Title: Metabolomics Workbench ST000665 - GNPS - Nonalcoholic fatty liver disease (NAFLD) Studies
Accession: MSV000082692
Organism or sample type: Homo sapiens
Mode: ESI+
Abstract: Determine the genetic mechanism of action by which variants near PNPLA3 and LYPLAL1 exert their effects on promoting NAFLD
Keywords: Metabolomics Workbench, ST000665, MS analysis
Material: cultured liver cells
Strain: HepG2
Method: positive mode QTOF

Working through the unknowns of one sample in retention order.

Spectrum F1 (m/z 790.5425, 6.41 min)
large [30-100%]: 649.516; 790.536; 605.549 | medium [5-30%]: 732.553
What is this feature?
Ion formula probably C45H77NO8P+.

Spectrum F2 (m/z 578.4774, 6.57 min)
large [30-100%]: 311.258 [C19H35O3+]; 578.477 [C35H64NO5+ precursor] | medium [5-30%]: 543.440 [C35H59O4+ (H2O + NH3 lost)]; 233.191 [C16H25O+]; 309.243 [C19H33O3+]; 298.277; 307.227 [C19H31O3+]; 561.442; 313.272; 270.244 [C16H32NO2+] | small [0-5%]: 215.183; 283.226
What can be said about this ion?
Ion formula probably C35H64NO5+.

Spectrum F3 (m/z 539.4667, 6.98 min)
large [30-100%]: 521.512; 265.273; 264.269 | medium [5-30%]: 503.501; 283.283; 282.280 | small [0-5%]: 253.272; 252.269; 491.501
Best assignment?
Ion formula probably C33H63O5+. Some main peaks are unassigned, so the spectrum may be mixed.

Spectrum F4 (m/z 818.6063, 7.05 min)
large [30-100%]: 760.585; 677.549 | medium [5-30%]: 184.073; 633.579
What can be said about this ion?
Ion formula probably C48H85NO7P+. Some main peaks are unassigned, so the spectrum may be mixed.

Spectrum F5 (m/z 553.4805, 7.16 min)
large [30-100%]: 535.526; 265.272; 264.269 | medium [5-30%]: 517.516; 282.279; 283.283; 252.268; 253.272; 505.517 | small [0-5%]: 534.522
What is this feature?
Ion formula probably C34H65O5+. Another ion of the same compound would help confirm this. Some main peaks are unassigned, so the spectrum may be mixed.

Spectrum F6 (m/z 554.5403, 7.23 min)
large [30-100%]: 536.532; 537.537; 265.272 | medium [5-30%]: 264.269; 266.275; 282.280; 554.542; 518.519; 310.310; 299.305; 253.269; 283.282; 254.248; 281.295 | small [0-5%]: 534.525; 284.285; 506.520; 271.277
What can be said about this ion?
Ion formula probably C35H70NO3+. The selected precursor is its M+2 isotope peak.

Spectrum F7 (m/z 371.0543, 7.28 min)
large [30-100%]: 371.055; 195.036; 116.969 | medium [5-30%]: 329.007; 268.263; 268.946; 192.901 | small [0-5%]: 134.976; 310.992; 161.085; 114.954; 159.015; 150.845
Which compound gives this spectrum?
Reads as metal adduct ion. Confidence 0.78.

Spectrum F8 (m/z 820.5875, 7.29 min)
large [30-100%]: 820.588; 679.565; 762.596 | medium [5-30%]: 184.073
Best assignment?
Ion formula probably C47H83NO8P+.

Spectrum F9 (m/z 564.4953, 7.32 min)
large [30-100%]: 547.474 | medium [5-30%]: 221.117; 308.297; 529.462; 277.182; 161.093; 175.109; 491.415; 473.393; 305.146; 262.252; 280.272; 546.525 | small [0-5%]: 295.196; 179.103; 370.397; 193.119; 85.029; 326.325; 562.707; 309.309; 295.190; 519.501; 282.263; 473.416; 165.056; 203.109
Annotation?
Mass differences fit H2O + NH3 to 529.462. Candidate ion formulas, none certain: C35H66NO4+, score 0.22. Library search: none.

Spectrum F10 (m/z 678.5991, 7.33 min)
large [30-100%]: 309.278 [C20H37O2+]; 100.112 [C6H14N+]; 537.523 [C35H69O3+] | medium [5-30%]: 563.502 [C36H67O4+]; 580.528 [C36H70NO4+ (C6H10O lost)]; 88.077 [C4H10NO+]; 184.074 [C9H12O4+•]; 643.525; 661.511; 618.453; 339.309 | small [0-5%]: 340.398; 306.145; 643.534; 341.311; 339.286
Annotation?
[M+H]+ of C42H79NO5; a weak lead is CCCCCCCCC=CCCCCCCCC(=O)OCCN(CCO)CCOC(=O)CCCCCCCC=CCCCCCCCC or something close to it. Confidence 0.57.

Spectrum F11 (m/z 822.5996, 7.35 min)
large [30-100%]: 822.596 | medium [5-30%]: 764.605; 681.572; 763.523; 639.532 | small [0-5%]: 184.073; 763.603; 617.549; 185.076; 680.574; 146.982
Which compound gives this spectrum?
Ion formula probably C47H85NO8P+. The call may need more than this one scan.

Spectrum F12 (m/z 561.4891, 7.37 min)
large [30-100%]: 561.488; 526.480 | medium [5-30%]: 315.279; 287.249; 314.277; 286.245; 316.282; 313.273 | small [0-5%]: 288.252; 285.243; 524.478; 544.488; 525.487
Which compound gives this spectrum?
Ion formula probably C36H65O4+.

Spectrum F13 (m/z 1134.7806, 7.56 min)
large [30-100%]: 1134.785 [C60H112NO18+ precursor]; 630.618 [C42H80NO2+]; 1116.781 [C60H110NO17+ (H2O lost)] | medium [5-30%]: 648.632 [C42H82NO3+]; 972.741 [C54H102NO13+]; 954.718; 954.741; 549.544; 264.268 [C18H34N+]; 1116.711; 184.074 | small [0-5%]: 792.659 [C44H90NO10+]; 575.521; 551.550; 568.569; 612.605; 612.623; 610.559; 788.565; 551.574
What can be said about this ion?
Ion C60H112NO18+, likely [M+H]+ of C60H111NO18; structure open. Class: Sphingolipids. Confidence 0.95.
Candidates for C60H111NO18 [M+H]+, with the chance of each: CCCCCCCCCC=CCCC=CC(O)C(COC1OC(CO)C(OC2OC(CO)C(OC3OC(CO)C(O)C(O)C3O)C(O)C2O)C(O)C1O)NC(=O)CCCCCCCCCCCCCCCCCCCCCCC (0.13); CCCCCCCCCCCCCCCCCCCCCCCCCCCCCC=CCCC=CC(O)C(COC1OC(CO)C(OC2OC(CO)C(OC3OC(CO)C(O)C(O)C3O)C(O)C2O)C(O)C1O)NC(=O)CCC (0.09); CCCC=CCCC=CC(O)C(COC1OC(CO)C(OC2OC(CO)C(OC3OC(CO)C(O)C(O)C3O)C(O)C2O)C(O)C1O)NC(=O)CCCCCCCCCCCCCCCCCCCCCCCCCCCCC (0.05); iGb3Cer d18:1/24:1, CCCCCCCCC=CCCCCCCCCCCCCCC(=O)NC(COC1OC(CO)C(OC2OC(CO)C(O)C(OC3OC(CO)C(O)C(O)C3O)C2O)C(O)C1O)C(O)C=CCCCCCCCCCCCCC (0.04); CCCCCCCCCCCCCCCCCCCCCCCCCCCCC=CCCC=CC(O)C(COC1OC(CO)C(OC2OC(CO)C(OC3OC(CO)C(O)C(O)C3O)C(O)C2O)C(O)C1O)NC(=O)CCCC (0.04); not listed (0.65)

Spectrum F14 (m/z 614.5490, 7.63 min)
large [30-100%]: 579.515; 614.549 [C38H73NNaO3+ precursor] | medium [5-30%]: 341.297; 342.300 [C20H40NO3+]; 313.266; 314.270 [C18H36NO3+]; 340.291; 312.263; 577.512; 343.303; 578.515; 597.531; 315.274; 339.288; 311.257 | small [0-5%]: 357.075
Annotation?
Tentatively the lipid Cer 38:2;O2 (C38H73NO3, [M+Na]+). Another ion of the same compound would help confirm this. Confidence 0.55.

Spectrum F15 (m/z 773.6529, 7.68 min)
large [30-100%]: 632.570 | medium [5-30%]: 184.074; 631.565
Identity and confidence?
Composition C44H90N2O6P+; not identified further.

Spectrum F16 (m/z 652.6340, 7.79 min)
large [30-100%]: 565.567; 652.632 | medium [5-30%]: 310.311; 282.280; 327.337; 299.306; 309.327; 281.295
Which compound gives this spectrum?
Candidate ion formulas, none certain: C40H82N3O3+, score 0.10. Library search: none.
